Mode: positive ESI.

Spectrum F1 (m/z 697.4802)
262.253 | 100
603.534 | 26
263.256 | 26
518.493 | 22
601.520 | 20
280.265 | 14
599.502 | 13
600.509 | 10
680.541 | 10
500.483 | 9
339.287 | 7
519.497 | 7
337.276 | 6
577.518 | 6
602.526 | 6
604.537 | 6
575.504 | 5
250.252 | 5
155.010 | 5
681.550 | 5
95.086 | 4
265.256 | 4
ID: Tentative composition C39H70O8P+. This scan alone may not settle the call. Some main peaks are unassigned, so the spectrum may be mixed. RT = 10.2 min

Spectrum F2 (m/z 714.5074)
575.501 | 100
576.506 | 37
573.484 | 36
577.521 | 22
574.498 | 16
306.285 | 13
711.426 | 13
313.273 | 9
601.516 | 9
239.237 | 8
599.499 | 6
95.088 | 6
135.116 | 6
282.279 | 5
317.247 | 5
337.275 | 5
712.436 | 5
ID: The ion is C39H73NO8P+. This scan alone may not settle the call. RT = 9.5 min

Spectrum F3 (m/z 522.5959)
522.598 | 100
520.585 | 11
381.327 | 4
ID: Tentative composition C36H76N+. This scan alone may not settle the call. RT = 9.7 min

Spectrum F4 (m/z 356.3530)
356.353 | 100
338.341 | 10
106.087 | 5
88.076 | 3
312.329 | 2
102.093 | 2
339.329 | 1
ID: The ion is C22H46NO2+. RT = 7.3 min

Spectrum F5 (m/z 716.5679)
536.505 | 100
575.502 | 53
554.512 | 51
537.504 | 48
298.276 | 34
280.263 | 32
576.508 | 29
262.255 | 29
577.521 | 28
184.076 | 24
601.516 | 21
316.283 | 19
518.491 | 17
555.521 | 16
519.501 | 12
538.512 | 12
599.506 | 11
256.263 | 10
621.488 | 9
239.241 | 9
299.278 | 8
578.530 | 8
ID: C40H78NO9+; most likely C40H77NO9 as [M+H]+. No structure assigned. RT = 9.9 min

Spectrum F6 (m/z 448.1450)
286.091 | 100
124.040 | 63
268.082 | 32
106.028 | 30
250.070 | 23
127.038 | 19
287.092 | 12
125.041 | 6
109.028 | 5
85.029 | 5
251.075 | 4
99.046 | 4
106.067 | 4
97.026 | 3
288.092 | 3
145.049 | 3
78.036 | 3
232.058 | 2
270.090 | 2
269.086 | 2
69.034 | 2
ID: C18H26NO12+; most likely C18H25NO12 as [M+H]+. No structure assigned. RT = 0.5 min

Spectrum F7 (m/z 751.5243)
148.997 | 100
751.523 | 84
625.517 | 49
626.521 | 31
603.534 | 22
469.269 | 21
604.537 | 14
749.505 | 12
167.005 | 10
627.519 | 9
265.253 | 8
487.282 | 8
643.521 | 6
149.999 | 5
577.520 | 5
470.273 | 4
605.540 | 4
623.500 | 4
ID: C41H77NaO8P+; most likely C41H77O8P as [M+Na]+. No structure assigned. Class: Glycerophospholipids. Confidence 0.98. RT = 11.4 min.
Peak formulas, by exact mass: 751.523 precursor; 643.521 C39H73NaO3P+; 577.520 C37H69O4+; 487.282 C25H44O7P+; 469.269 C23H43NaO6P+; 265.253 C18H33O+; 148.997 C2H7NaO4P+
Structure candidates for C41H77O8P [M+Na]+, most likely first: CCCCCCCCC=CCCCCCCCC(=O)OCC(COP(=O)(O)OCC)OC(=O)CCCCCCCC=CCCCCCCCC: 0.30; CCCCCCCCC=CCCCCCCCC(=O)OCC(COP(=O)(OC)OC)OC(=O)CCCCCCCC=CCCCCCCCC: 0.07; other: 0.63

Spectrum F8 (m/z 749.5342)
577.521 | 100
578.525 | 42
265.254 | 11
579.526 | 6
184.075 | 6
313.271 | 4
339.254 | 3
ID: Tentative composition C40H78O10P+. RT = 7.7 min.
Peak formulas, by exact mass: 577.521 C37H69O4+

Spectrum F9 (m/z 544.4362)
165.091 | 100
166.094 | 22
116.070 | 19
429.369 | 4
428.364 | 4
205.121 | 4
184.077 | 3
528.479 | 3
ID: C34H58NO4+; most likely C34H57NO4 as [M+H]+. No structure assigned. Class: Prenol lipids. Confidence 0.89. RT = 9.5 min.
Peak formulas, by exact mass: 165.091 C10H13O2+; 116.070 C5H10NO2+

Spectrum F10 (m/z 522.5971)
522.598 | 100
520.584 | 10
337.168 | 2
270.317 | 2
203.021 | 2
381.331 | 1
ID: The ion is C36H76N+. RT = 10.3 min

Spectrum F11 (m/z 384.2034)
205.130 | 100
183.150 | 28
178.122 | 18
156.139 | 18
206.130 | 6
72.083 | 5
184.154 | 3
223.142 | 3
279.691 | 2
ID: Fragments with one fitting formula: 156.139 C9H18NO+. Formula: undetermined. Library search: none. RT = 4.1 min

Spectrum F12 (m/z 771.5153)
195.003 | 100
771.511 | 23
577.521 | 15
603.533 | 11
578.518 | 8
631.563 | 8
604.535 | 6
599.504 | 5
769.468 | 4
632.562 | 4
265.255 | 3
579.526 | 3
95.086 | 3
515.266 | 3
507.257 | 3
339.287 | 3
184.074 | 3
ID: C40H77NaO10P+; most likely C40H77O10P as [M+Na]+. No structure assigned. Class: Glycerophospholipids. Confidence 0.86. RT = 8.4 min.
Peak formulas, by exact mass: 771.511 precursor; 631.563 C39H76NaO4+; 603.533 C37H72NaO4+; 577.521 C37H69O4+; 195.003 C3H9NaO6P+

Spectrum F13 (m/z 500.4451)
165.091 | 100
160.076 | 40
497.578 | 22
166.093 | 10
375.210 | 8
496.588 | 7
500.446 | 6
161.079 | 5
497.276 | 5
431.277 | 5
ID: Formula candidates: C33H58NO2+ (score 0.41, explains 45%). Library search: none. RT = 10.0 min

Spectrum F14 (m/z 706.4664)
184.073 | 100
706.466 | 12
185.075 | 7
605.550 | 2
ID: Tentative composition C36H69NO10P+. Class: Glycerophospholipids. Confidence 0.78. RT = 8.4 min.
Peak formulas, by exact mass: 706.466 precursor; 184.073 C9H12O4+•

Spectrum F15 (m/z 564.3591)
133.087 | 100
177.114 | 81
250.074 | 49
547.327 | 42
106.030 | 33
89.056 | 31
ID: The ion is C24H54NO13+. This scan alone may not settle the call. RT = 3.8 min

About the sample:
Source given for the study: food metagenome
Mass spectrometer: maXis
Preparation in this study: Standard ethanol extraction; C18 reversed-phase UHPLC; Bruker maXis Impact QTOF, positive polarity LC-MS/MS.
Extract: ethanol
Method: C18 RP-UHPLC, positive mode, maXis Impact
Project: GFOP - Food - Plate11 grain nut
Keywords: Global FoodOmics, GFOP, food, grain, nut, metabolome
